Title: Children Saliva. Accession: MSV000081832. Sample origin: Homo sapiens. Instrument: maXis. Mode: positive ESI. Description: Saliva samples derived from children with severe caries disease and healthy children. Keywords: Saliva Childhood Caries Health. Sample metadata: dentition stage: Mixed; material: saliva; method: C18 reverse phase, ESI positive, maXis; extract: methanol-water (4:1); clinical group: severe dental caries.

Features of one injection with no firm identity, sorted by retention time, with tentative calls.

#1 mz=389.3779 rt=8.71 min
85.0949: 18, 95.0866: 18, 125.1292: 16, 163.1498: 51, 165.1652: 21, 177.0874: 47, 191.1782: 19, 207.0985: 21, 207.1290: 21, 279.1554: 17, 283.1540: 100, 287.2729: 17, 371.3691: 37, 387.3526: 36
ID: Peaks explained: 371.3691 C27H47+, 287.2729 C21H35+, 191.1782 C14H23+. Tentative composition C27H49O+. Much of the strong signal is not assigned to this ion.

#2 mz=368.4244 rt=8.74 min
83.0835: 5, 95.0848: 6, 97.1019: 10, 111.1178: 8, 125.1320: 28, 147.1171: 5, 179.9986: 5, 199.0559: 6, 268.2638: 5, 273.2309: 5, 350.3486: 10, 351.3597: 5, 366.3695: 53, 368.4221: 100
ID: Low-mass fragments fit 147.1171 C11H15+, 125.1320 C9H17+, 111.1178 C8H15+, 97.1019 C7H13+, 95.0848 C7H11+. No confident formula. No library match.

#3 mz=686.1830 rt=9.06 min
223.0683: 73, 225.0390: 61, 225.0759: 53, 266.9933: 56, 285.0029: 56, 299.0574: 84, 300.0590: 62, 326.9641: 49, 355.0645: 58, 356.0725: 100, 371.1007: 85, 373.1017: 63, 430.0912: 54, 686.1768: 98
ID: Reads as siloxane background ion. This scan alone may not settle the call.

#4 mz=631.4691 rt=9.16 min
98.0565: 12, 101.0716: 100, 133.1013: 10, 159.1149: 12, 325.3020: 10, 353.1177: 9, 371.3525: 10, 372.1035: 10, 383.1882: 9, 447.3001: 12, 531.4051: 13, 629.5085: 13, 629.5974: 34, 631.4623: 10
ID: Low-mass fragments fit 133.1013 C10H13+, 101.0716 C4H9N2O+. No confident formula. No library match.

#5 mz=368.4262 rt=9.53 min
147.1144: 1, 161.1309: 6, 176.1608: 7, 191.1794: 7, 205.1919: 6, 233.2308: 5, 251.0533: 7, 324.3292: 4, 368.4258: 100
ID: Tentative composition C25H54N+.

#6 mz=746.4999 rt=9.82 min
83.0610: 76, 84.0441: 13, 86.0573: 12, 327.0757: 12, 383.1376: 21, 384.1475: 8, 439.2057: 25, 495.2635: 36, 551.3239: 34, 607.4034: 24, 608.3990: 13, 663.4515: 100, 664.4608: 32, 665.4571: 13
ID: Low-mass fragments fit 84.0441 C4H6NO+, 83.0610 C4H7N2+. No confident formula. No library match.

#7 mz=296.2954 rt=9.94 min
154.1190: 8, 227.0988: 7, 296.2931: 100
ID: Composition C19H38NO+; not identified further. This scan alone may not settle the call.

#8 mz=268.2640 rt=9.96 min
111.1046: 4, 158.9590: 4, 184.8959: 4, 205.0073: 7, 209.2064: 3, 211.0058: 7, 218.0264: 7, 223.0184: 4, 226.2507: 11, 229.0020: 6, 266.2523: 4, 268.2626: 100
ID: Tentative composition C17H34NO+. This scan alone may not settle the call.

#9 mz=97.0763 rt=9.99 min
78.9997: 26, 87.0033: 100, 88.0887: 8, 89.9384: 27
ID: C5H9N2+; most likely C5H8N2 as [M+H]+. No structure assigned. Much of the strong signal is not assigned to this ion.
